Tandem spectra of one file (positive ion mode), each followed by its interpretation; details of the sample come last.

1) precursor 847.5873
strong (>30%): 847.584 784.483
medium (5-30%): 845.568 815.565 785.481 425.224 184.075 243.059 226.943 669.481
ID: Ion formula probably C46H85N2NaO8P+. Another ion of the same compound would help confirm this. It comes off at 10.0 min.

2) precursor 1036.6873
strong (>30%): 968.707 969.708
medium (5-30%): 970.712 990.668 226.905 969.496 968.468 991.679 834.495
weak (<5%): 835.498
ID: Ion formula probably C53H94N7O13+. It comes off at 10.2 min.

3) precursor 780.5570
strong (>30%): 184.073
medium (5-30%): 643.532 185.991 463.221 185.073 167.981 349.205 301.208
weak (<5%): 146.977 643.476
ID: Tentatively the lipid PC 36:5 (C44H78NO8P, [M+H]+). It comes off at 10.4 min.
Peak formulas, by exact mass: 643.532: C41H71O5+

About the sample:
Source given for the study: animalia
Mass spectrometer: maXis
Preparation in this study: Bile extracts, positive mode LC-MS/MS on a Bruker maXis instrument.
Method: positive mode LC-MS/MS, maXis
Material: gallbladder
Title: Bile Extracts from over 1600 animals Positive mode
